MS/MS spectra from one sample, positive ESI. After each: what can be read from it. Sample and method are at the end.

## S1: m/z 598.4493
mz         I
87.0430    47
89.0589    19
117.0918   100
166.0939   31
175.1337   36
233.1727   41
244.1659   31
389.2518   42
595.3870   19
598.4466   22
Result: Small ions: 117.0918 C6H13O2+, 89.0589 C4H9O2+, 87.0430 C4H7O2+. Formula: undetermined. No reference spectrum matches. It comes off at 9.4 min.

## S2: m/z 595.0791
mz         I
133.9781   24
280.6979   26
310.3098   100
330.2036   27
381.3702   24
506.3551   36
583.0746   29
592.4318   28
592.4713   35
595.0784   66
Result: Formula: undetermined. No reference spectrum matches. It comes off at 9.8 min.

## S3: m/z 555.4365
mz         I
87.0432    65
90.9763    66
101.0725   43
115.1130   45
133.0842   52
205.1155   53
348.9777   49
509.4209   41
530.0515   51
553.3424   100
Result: Small ions: 87.0432 C4H7O2+. Formula: undetermined. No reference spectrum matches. It comes off at 10.5 min.

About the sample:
Sample origin: Homo sapiens
Mass spectrometer: maXis impact HD
This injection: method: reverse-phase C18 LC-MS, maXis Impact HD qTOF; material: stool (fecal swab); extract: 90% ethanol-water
Title: American Gut Phase 1 - Metabolomics
